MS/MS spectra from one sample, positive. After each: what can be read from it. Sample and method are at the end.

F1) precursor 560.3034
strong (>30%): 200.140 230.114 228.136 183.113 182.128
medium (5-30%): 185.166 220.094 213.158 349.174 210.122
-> No formula scored well. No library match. tR 50 s.

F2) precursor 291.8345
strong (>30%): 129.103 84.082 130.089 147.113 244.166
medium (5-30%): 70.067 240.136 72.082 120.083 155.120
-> Low-mass fragments fit 84.082 C5H10N+. Commonly read as 84.082 (lysine or pipecolate immonium), though other structures fit. No formula scored well. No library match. tR 29 s.

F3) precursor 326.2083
strong (>30%): 213.124 [C10H17N2O3+]
medium (5-30%): 116.072 [C5H10NO2+] 70.067 86.099 183.150 [C10H19N2O+] 214.128 213.088 [C9H13N2O4+]
weak (<5%): 98.061 [C5H8NO+] 185.091 183.076
-> Tentatively Ile-Pro-Pro, CCC(C)C(N)C(=O)N1CCCC1C(=O)N1CCCC1C(=O)O or a related isomer (C16H27N3O4, [M+H]+). Likely class: Polypeptides. tR 72 s.
Chance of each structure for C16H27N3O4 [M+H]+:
Ile-Pro-Pro, CCC(C)C(N)C(=O)N1CCCC1C(=O)N1CCCC1C(=O)O 0.34
Leu-Pro-Pro, CC(C)CC(N)C(=O)N1CCCC1C(=O)N1CCCC1C(=O)O 0.30
none of these 0.36

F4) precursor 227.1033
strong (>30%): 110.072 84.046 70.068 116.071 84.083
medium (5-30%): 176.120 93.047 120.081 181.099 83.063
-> The ion is C10H15N2O4+. A better scan would help confirm this. Much of the strong signal is not assigned to this ion. tR 33 s.

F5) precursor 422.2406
strong (>30%): 129.103 239.151 [C11H19N4O2+]
medium (5-30%): 84.082 [C5H10N+] 240.136 [C11H18N3O3+] 294.181 [C15H24N3O3+] 128.082 [C5H10N3O+] 404.230 [C20H30N5O4+ (loss of H2O)] 130.105 120.082 [C8H10N+] 222.124 [C11H16N3O2+]
-> Tentatively Gln-Lys-Phe, NCCCCC(NC(=O)C(N)CCC(N)=O)C(=O)NC(Cc1ccccc1)C(=O)O or a related isomer (C20H31N5O5, [M+H]+). Likely class: Polypeptides. tR 29 s.
Chance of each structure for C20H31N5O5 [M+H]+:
Gln-Lys-Phe, NCCCCC(NC(=O)C(N)CCC(N)=O)C(=O)NC(Cc1ccccc1)C(=O)O 0.61
none of these 0.39

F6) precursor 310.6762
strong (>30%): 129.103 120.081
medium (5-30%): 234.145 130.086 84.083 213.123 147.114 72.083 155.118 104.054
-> No formula scored well. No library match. tR 60 s.

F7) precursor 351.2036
strong (>30%): 120.081 [C8H10N+] 204.134 [C8H18N3O3+] 129.102 130.087 [C6H12NO2+]
medium (5-30%): 147.115 186.126 84.082 [C5H10N+] 351.204 [C17H27N4O4+ (precursor)] 177.102 [C10H13N2O+] 187.109 [C8H15N2O3+]
-> [M+H]+ of C17H26N4O4; probably phenylalanylglycyllysine, NCCCCC(NC(=O)CNC(=O)C(N)Cc1ccccc1)C(=O)O or a near isomer. Likely class: Polypeptides. tR 43 s.
Chance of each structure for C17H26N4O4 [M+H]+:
phenylalanylglycyllysine, NCCCCC(NC(=O)CNC(=O)C(N)Cc1ccccc1)C(=O)O 0.75
none of these 0.25

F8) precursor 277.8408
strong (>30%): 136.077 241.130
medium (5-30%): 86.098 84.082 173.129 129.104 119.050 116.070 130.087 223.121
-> No formula scored well. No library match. tR 36 s.

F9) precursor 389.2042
strong (>30%): 129.067 [C5H9N2O2+] 212.103 [C9H14N3O3+] 243.135 [C11H19N2O4+] 84.046 167.082 [C8H11N2O2+] 132.103 [C6H14NO2+] 197.130 [C10H17N2O2+] 195.077 [C9H11N2O3+] 102.056 [C4H8NO2+] 240.099 [C10H14N3O4+]
-> Tentatively Glu-Gln-Leu, CC(C)CC(NC(=O)C(CCC(N)=O)NC(=O)C(N)CCC(=O)O)C(=O)O or a related isomer (C16H28N4O7, [M+H]+). Likely class: Carboxylic acids and derivatives. tR 56 s.
Chance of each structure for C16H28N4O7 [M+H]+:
Glu-Gln-Leu, CC(C)CC(NC(=O)C(CCC(N)=O)NC(=O)C(N)CCC(=O)O)C(=O)O 0.24
Glu-Gln-Ile, CCC(C)C(NC(=O)C(CCC(N)=O)NC(=O)C(N)CCC(=O)O)C(=O)O 0.06
Gln-Glu-Leu, CC(C)CC(NC(=O)C(CCC(=O)O)NC(=O)C(N)CCC(N)=O)C(=O)O 0.03
none of these 0.67

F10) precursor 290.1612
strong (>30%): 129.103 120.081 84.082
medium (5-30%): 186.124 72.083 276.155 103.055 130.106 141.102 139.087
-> Low-mass fragments fit 84.082 C5H10N+. Commonly read as 84.082 (lysine or pipecolate immonium), though other structures fit. No formula scored well. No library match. tR 53 s.

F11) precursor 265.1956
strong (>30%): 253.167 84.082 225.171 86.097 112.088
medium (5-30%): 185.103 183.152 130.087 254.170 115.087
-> Low-mass fragments fit 86.097 C5H12N+. Commonly read as 86.097 (leucine or isoleucine immonium), though other structures fit. No formula scored well. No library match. tR 46 s.

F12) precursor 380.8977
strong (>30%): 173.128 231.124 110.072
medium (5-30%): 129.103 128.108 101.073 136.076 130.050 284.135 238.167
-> Low-mass fragments fit 130.050 C5H8NO3+, 128.108 C7H14NO+. No formula scored well. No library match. tR 63 s.

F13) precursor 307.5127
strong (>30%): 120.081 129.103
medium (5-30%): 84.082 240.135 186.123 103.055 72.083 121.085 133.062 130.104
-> Low-mass fragments fit 103.055 C8H7+. No formula scored well. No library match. tR 61 s.

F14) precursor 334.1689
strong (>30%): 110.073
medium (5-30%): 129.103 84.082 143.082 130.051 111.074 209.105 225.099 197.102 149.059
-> Low-mass fragments fit 130.051 C5H8NO3+, 84.082 C5H10N+. Commonly read as 84.082 (lysine or pipecolate immonium), though other structures fit. No formula scored well. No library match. tR 41 s.

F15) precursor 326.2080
strong (>30%): 213.124 [C10H17N2O3+]
medium (5-30%): 116.072 [C5H10NO2+] 70.068 86.098 214.127 98.062 183.149 [C10H19N2O+]
weak (<5%): 211.145 187.110 136.076
-> Tentatively Ile-Pro-Pro, CCC(C)C(N)C(=O)N1CCCC1C(=O)N1CCCC1C(=O)O or a related isomer (C16H27N3O4, [M+H]+). Likely class: Polypeptides. tR 39 s.
Chance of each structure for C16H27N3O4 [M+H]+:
Ile-Pro-Pro, CCC(C)C(N)C(=O)N1CCCC1C(=O)N1CCCC1C(=O)O 0.34
Leu-Pro-Pro, CC(C)CC(N)C(=O)N1CCCC1C(=O)N1CCCC1C(=O)O 0.30
none of these 0.36

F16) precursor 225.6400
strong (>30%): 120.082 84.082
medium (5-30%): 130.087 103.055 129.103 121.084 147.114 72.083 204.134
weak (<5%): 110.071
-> No formula scored well. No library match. tR 43 s.

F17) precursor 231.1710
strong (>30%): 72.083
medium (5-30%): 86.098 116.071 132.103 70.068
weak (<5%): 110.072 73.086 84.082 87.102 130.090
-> The ion is C11H23N2O3+. A better scan would help confirm this. Much of the strong signal is not assigned to this ion. tR 67 s.

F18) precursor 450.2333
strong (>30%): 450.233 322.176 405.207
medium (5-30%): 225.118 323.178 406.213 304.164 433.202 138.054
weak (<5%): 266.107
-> Ion C19H33N5NaO6+, likely [M+Na]+ of C19H33N5O6; structure open. tR 63 s.

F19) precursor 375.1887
strong (>30%): 181.061 [C8H9N2O3+] 294.146 [C14H20N3O4+ (loss of CH7NO3)] 199.072 [C8H11N2O4+] 212.092 [C10H14NO4+] 209.056 166.086 [C9H12NO2+] 226.082 [C9H12N3O4+] 84.046 187.108 [C8H15N2O3+] 183.113 [C9H15N2O2+]
-> Tentatively Glu-Asn-Leu, CC(C)CC(NC(=O)C(CC(N)=O)NC(=O)C(N)CCC(=O)O)C(=O)O or a related isomer (C15H26N4O7, [M+H]+). tR 49 s.
Chance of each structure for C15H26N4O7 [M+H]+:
Glu-Asn-Leu, CC(C)CC(NC(=O)C(CC(N)=O)NC(=O)C(N)CCC(=O)O)C(=O)O 0.21
Glu-Asn-Ile, CCC(C)C(NC(=O)C(CC(N)=O)NC(=O)C(N)CCC(=O)O)C(=O)O 0.07
none of these 0.72

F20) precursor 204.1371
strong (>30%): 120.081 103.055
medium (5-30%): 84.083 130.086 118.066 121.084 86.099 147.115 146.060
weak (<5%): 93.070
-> Low-mass fragments fit 120.081 C8H10N+, 118.066 C8H8N+. Commonly read as 120.081 (phenylalanine immonium), though other structures fit. Formula candidates: C13H18NO+ (score 0.47, explains 53%). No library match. tR 58 s.

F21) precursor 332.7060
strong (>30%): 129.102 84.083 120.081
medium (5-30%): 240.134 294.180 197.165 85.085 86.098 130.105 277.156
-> Low-mass fragments fit 120.081 C8H10N+. Commonly read as 120.081 (phenylalanine immonium), though other structures fit. No formula scored well. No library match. tR 66 s.

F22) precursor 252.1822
strong (>30%): 102.092 [C5H12NO+] 86.098 [C5H12N+] 100.040 168.102 [C7H12N4O+•] 84.082 [C5H10N+] 85.090
medium (5-30%): 185.127 201.125 112.040 136.077 [C8H10NO+]
-> Ion formula probably C12H22N5O+. Another ion of the same compound would help confirm this. tR 53 s.

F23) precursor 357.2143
strong (>30%): 244.129 [C10H18N3O4+] 147.077 [C5H11N2O3+]
medium (5-30%): 130.051 [C5H8NO3+] 227.103 [C10H15N2O4+] 245.132 70.067 86.098 183.150 [C10H19N2O+]
weak (<5%): 148.081 211.146
-> Tentatively Ile-Pro-Gln, CCC(C)C(N)C(=O)N1CCCC1C(=O)NC(CCC(N)=O)C(=O)O or a related isomer (C16H28N4O5, [M+H]+). tR 38 s.
Chance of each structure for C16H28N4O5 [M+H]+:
Ile-Pro-Gln, CCC(C)C(N)C(=O)N1CCCC1C(=O)NC(CCC(N)=O)C(=O)O 0.38
Leu-Pro-Gln, CC(C)CC(N)C(=O)N1CCCC1C(=O)NC(CCC(N)=O)C(=O)O 0.20
none of these 0.42

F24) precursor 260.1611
strong (>30%): 84.046 86.098 [C5H12N+] 242.150 [C11H20N3O3+ (loss of H2O)] 132.102 [C6H14NO2+] 83.062 197.128 [C10H17N2O2+ (loss of CH5NO2)]
medium (5-30%): 196.145 [C10H18N3O+ (loss of CH2O2 + H2O)] 101.073 129.067 [C5H9N2O2+] 243.150
-> The ion is C11H22N3O4+. Likely class: Carboxylic acids and derivatives. tR 34 s.

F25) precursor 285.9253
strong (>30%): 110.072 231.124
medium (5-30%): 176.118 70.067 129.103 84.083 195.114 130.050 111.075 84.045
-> Low-mass fragments fit 84.045 C4H6NO+. No formula scored well. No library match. tR 58 s.

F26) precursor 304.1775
strong (>30%): 245.129 [C14H17N2O2+ (loss of CH5N3)] 217.134 [C13H17N2O+ (loss of C2H5N3O)]
medium (5-30%): 200.107 [C13H14NO+] 120.082 246.131 304.177 [C15H22N5O2+ (precursor)] 98.061 [C5H8NO+] 175.087 [C10H11N2O+] 218.139 129.105
-> [M+H]+ of C15H21N5O2; probably N=C(N)NCCCC1NC(=O)C(Cc2ccccc2)NC1=O or a near isomer. Likely class: Carboxylic acids and derivatives. tR 52 s.
Chance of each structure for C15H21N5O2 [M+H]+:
N=C(N)NCCCC1NC(=O)C(Cc2ccccc2)NC1=O 0.74
none of these 0.26

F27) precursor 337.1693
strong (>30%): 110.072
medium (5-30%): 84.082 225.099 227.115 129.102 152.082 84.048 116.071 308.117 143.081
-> Low-mass fragments fit 116.071 C5H10NO2+, 84.082 C5H10N+. Commonly read as 84.082 (lysine or pipecolate immonium), though other structures fit. No formula scored well. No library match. tR 42 s.

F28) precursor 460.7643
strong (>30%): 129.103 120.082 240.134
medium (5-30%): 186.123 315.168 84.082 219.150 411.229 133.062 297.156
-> Low-mass fragments fit 120.082 C8H10N+, 84.082 C5H10N+. Commonly read as 120.082 (phenylalanine immonium), 84.082 (lysine or pipecolate immonium), though other structures fit. No formula scored well. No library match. tR 60 s.

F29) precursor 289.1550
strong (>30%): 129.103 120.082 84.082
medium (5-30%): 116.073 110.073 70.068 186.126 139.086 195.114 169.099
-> Formula candidates: C16H21N2O3+ (score 0.70, explains 69%). If right, neutral C16H20N2O3, [M+H]+. Assuming C16H21N2O3+: peaks explained: 195.114 C10H15N2O2+, 169.099 C8H13N2O2+, 139.086 C7H11N2O+, 120.082 C8H10N+, 84.082 C5H10N+. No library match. tR 52 s.

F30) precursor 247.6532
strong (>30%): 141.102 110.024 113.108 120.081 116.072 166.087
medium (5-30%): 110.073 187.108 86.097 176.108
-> No formula scored well. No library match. tR 33 s.

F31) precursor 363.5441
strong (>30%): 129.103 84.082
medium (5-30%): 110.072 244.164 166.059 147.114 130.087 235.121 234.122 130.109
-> Low-mass fragments fit 130.087 C6H12NO2+, 84.082 C5H10N+. Commonly read as 84.082 (lysine or pipecolate immonium), though other structures fit. No formula scored well. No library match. tR 28 s.

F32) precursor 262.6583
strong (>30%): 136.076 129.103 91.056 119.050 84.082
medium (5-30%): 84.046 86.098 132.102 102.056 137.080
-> No formula scored well. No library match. tR 40 s.

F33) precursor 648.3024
strong (>30%): 449.206 200.105 [C8H14N3O3+] 251.106
medium (5-30%): 282.145 450.207 199.109 [C9H15N2O3+] 171.113 [C8H15N2O2+] 230.114 [C9H16N3O4+] 300.156 352.153
-> Ion C26H46N7O10S+, likely [M+H]+ of C26H45N7O10S; structure open. tR 71 s.
Chance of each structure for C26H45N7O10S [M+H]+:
CSCCC(NC(=O)C(NC(=O)C(NC(=O)C1CCCN1C(=O)C(CCC(N)=O)NC(=O)C(C)N)C(C)O)C(C)O)C(=O)O (in silico) 0.12
none of these 0.88

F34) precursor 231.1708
strong (>30%): 86.098 [C5H12N+] 110.072
medium (5-30%): 70.067 84.083 176.119 69.071 116.071 [C5H10NO2+] 118.088 [C5H12NO2+]
weak (<5%): 129.100 87.102
-> Tentatively ValylIsoleucine, CCC(C)C(NC(=O)C(N)C(C)C)C(=O)O or a related isomer (C11H22N2O3, [M+H]+). A better scan would help confirm this. tR 43 s.

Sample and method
Source given for the study: food metagenome
MS platform: maXis
Material: food
Extract: ethanol-water
Method: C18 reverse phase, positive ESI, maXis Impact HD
Study: GFOP - Food - Plate1-26;28
Tags: Food, Global FoodOmics, GFOP, Beverage
